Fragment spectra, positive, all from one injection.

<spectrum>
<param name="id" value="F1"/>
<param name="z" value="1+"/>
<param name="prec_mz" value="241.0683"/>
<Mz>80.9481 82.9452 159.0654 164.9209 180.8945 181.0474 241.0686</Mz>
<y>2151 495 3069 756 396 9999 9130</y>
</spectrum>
[M+Na]+ of C9H14O6, probably triacetin, CC(=O)OCC(COC(C)=O)OC(C)=O. Class: Glycerolipids. (p = 0.83). Retention 0.6 min.
Peaks: 241.0686 C9H14NaO6+ precursor | 181.0474 C7H10NaO4+ loss of C2H4O2 | 159.0654 C7H11O4+ loss of C2H3NaO2
Possible structures for C9H14O6 [M+Na]+ (probability): triacetin, CC(=O)OCC(COC(C)=O)OC(C)=O, p=83% | other, p=17%

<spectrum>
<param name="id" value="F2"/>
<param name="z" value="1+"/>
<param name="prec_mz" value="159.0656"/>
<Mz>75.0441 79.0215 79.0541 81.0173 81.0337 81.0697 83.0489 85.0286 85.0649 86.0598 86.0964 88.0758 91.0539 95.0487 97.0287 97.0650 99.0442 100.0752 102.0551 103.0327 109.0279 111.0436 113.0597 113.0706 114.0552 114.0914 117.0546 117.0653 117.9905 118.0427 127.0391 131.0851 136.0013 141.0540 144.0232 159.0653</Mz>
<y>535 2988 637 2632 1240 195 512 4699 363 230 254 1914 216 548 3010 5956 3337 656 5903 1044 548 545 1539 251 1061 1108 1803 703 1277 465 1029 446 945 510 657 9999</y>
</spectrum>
Ion C7H11O4+, likely [M+H]+ of C7H10O4; structure open. This scan alone may not settle the call. (p = 0.74). Retention 0.6 min.
Peaks: 159.0653 C7H11O4+ precursor | 141.0540 C7H9O3+ loss of H2O | 127.0391 C6H7O3+ loss of CH4O | 117.0546 C5H9O3+ loss of C2H2O | 113.0597 C6H9O2+ loss of CH2O2 | 111.0436 C6H7O2+ loss of CH4O2 | 109.0279 C6H5O2+ loss of CH6O2 | 99.0442 C5H7O2+ loss of C2H4O2 | 97.0650 C6H9O+ loss of CH2O3 | 97.0287 C5H5O2+ loss of C2H6O2 | 95.0487 C6H7O+ loss of CH2O2 + H2O | 85.0649 C5H9O+ loss of C2H2O3 | 85.0286 C4H5O2+ loss of C3H6O2 | 83.0489 C5H7O+ loss of C2H4O3 | 81.0337 C5H5O+ loss of C2H6O3 | 79.0541 C6H7+ loss of CH4O4 | 75.0441 C3H7O2+ loss of C4H4O2
Possible structures for C7H10O4 [M+H]+ (probability): 4-methoxy-3a,4,6,6a-tetrahydro-3H-furo[2,3-c]furan-2-one, COC1OCC2OC(=O)CC21, p=4% | 4-methoxy-6,8-dioxabicyclo[3.2.1]octan-2-one, COC1CC(=O)C2COC1O2, p=3% | 2-methoxy-3,3a,6,6a-tetrahydro-2H-furo[2,3-c]furan-4-one, COC1CC2C(=O)OCC2O1, p=3% | other, p=90%

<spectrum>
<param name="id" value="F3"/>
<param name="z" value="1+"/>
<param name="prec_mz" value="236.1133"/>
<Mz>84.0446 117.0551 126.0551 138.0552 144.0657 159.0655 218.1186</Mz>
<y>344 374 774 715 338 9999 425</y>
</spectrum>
[M+NH4]+ of C9H14O6, probably triacetin, CC(=O)OCC(COC(C)=O)OC(C)=O. (p = 0.79). Retention 0.7 min.
Peaks: 159.0655 C7H11O4+ loss of C2H7NO2
Possible structures for C9H14O6 [M+NH4]+ (probability): triacetin, CC(=O)OCC(COC(C)=O)OC(C)=O, p=79% | 1,1-diacetyloxypropan-2-yl acetate, CC(=O)OC(C)C(OC(C)=O)OC(C)=O, p=4% | other, p=17%

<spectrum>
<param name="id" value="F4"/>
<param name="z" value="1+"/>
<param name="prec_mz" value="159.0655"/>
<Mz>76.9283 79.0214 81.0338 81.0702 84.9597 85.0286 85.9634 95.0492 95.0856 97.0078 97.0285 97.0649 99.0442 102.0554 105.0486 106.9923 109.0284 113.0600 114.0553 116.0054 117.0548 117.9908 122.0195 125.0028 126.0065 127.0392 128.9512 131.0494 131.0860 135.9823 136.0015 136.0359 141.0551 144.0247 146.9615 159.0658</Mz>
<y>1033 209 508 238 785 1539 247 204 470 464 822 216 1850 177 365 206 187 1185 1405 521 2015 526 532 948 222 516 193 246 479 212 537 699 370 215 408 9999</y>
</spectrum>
Ion formula C7H11O4+; adduct and structure open. Possibly formed in the source. Retention 0.7 min.

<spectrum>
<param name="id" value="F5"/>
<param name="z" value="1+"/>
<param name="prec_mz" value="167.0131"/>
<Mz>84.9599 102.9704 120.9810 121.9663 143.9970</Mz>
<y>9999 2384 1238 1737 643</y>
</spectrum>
Likely inorganic or metal-containing ion. (p = 0.80). Retention 0.7 min.

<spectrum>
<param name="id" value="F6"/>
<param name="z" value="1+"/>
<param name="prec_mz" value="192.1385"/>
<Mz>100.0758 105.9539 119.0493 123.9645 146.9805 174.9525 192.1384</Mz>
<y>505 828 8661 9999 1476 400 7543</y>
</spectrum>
Ion formula C12H18NO+; adduct and structure open. Retention 0.8 min.

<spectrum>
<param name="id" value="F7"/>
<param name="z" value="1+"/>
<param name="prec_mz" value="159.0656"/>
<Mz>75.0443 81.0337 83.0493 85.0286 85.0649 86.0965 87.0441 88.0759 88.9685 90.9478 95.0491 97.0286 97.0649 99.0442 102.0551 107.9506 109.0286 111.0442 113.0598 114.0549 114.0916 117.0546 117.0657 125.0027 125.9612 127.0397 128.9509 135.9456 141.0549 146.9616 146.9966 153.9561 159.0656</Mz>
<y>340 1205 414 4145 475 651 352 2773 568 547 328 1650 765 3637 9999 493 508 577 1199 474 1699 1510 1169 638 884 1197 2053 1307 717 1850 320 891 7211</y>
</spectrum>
Ion C7H11O4+, likely [M+H]+ of C7H10O4; structure open. Retention 0.9 min.

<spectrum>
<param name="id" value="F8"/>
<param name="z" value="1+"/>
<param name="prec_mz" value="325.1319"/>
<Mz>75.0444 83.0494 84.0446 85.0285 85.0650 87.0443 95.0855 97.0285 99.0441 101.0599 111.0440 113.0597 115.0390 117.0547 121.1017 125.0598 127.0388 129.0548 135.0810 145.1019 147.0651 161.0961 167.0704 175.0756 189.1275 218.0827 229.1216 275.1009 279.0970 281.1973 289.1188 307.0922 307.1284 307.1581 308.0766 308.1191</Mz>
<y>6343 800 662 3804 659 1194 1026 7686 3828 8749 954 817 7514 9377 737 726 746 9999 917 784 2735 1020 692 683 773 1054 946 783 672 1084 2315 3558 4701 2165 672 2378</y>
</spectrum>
Ranked ion formulas (unconfirmed): C13H25O7S+ 0.19; C15H22N2O4P+ 0.15. Fragments with one fitting formula: 145.1019 C11H13+, 135.0810 C9H11O+, 129.0548 C6H9O3+, 127.0388 C6H7O3+, 125.0598 C7H9O2+, 121.1017 C9H13+, 117.0547 C5H9O3+, 115.0390 C5H7O3+, 113.0597 C6H9O2+, 111.0440 C6H7O2+, 101.0599 C5H9O2+, 99.0441 C5H7O2+, 97.0285 C5H5O2+, 95.0855 C7H11+, 87.0443 C4H7O2+, 85.0650 C5H9O+, 85.0285 C4H5O2+, 84.0446 C4H6NO+, 83.0494 C5H7O+, 75.0444 C3H7O2+. Retention 1.0 min.

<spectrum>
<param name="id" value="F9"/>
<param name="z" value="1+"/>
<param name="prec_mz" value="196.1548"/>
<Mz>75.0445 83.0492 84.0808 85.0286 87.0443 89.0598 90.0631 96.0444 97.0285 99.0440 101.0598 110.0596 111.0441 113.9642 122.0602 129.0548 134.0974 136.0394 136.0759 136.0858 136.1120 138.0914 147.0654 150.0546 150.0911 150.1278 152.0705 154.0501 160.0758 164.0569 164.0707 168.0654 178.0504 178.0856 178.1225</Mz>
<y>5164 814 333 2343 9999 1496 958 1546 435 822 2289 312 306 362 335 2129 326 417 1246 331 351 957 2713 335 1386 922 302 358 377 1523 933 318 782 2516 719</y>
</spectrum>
Ion C8H22NO4+, likely [M+NH4]+ of C8H18O4; structure open. (p = 0.83). Retention 1.0 min.
Peaks: 101.0598 C5H9O2+ loss of C3H13NO2 | 99.0440 C5H7O2+ loss of C3H15NO2 | 89.0598 C4H9O2+ loss of C4H13NO2 | 87.0443 C4H7O2+ loss of C4H15NO2 | 85.0286 C4H5O2+ loss of C4H17NO2 | 83.0492 C5H7O+ loss of C3H15NO3 | 75.0445 C3H7O2+ loss of C5H15NO2

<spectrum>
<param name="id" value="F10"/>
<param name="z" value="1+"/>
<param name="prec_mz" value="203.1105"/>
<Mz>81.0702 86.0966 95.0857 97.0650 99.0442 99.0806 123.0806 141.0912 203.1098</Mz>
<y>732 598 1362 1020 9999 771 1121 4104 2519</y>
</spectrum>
Ion formula probably C10H19O2S+. (p = 0.82). Retention 1.0 min.
Peaks: 203.1098 C10H19O2S+ precursor | 141.0912 C8H13O2+ loss of C2H6S | 123.0806 C8H11O+ loss of C2H8OS | 99.0806 C6H11O+ loss of C4H8OS | 99.0442 C5H7O2+ loss of C5H12S | 97.0650 C6H9O+ loss of C4H10OS | 95.0857 C7H11+ loss of C3H8O2S | 81.0702 C6H9+ loss of C4H10O2S

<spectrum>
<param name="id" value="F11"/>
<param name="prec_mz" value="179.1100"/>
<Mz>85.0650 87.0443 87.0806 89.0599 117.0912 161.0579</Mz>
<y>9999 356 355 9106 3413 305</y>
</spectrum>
Ranked ion formulas (unconfirmed): C8H19O2S+ 0.84. Top candidate: [M+H]+ of C8H18O2S. Assuming C8H19O2S+: fragments: 117.0912 C6H13O2+, 85.0650 C5H9O+. Retention 1.0 min.

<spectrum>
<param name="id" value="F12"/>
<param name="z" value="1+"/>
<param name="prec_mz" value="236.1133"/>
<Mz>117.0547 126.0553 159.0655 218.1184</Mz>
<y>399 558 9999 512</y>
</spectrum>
[M+NH4]+ of C9H14O6, probably triacetin, CC(=O)OCC(COC(C)=O)OC(C)=O. (p = 0.81). Retention 1.0 min.
Peaks: 159.0655 C7H11O4+ loss of C2H7NO2
Possible structures for C9H14O6 [M+NH4]+ (probability): triacetin, CC(=O)OCC(COC(C)=O)OC(C)=O, p=81% | 1,1-diacetyloxypropan-2-yl acetate, CC(=O)OC(C)C(OC(C)=O)OC(C)=O, p=4% | other, p=15%

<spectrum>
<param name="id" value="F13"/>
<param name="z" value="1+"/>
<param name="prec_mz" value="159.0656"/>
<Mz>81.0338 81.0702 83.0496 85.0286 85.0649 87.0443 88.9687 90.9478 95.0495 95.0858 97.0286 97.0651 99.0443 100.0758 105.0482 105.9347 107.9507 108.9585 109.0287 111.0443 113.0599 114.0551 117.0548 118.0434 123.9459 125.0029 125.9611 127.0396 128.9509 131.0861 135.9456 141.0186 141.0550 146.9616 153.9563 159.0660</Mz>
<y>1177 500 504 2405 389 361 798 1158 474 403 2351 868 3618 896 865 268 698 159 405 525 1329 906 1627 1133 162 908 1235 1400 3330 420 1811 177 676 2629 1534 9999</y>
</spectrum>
Ion formula C7H11O4+; adduct and structure open. Possibly formed in the source. Retention 1.0 min.

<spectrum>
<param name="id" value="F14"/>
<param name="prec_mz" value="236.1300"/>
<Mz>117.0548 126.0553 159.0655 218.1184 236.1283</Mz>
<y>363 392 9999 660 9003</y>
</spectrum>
Ion formula probably C13H18NO3+. Retention 1.0 min.

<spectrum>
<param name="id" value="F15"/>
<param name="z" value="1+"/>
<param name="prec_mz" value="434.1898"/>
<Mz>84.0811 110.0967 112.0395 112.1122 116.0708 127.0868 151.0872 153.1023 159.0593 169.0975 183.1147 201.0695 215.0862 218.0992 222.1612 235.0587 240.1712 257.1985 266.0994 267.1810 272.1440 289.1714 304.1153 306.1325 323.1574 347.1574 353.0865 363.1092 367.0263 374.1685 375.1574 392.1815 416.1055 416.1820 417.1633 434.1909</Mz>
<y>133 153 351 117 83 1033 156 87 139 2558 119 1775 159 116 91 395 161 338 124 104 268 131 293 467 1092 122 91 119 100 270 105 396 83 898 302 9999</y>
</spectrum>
Ion C17H32N5O4S2+, likely [M+H]+ of C17H31N5O4S2; structure open. Class: Carboxylic acids and derivatives. (p = 0.85). Retention 1.0 min.
Peaks: 434.1909 C17H32N5O4S2+ precursor | 417.1633 C17H29N4O4S2+ loss of NH3 | 374.1685 C15H28N5O2S2+ loss of C2H4O2 | 347.1574 C14H27N4O2S2+ loss of C3H5NO2 | 323.1574 C12H27N4O2S2+ loss of C5H5NO2 | 304.1153 C12H22N3O2S2+ loss of C5H10N2O2 | 267.1810 C13H23N4O2+ loss of C4H9NO2S2 | 266.0994 C9H20N3O2S2+ loss of C8H12N2O2 | 240.1712 C12H22N3O2+ loss of C5H10N2O2S2 | 218.0992 C13H16NS+ | 169.0975 C8H13N2O2+ | 159.0593 C6H11N2OS+ | 151.0872 C8H11N2O+ | 127.0868 C6H11N2O+ | 112.1122 C7H14N+ | 112.0395 C5H6NO2+ | 110.0967 C7H12N+ | 84.0811 C5H10N+

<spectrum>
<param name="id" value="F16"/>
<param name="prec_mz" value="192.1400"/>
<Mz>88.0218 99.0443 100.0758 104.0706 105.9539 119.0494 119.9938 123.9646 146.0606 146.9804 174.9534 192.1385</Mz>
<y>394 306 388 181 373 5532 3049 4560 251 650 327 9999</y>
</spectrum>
Fragments with one fitting formula: 100.0758 C5H10NO+. Retention 1.1 min.

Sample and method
Source given for the study: environmental samples
Instrument: Q Exactive
This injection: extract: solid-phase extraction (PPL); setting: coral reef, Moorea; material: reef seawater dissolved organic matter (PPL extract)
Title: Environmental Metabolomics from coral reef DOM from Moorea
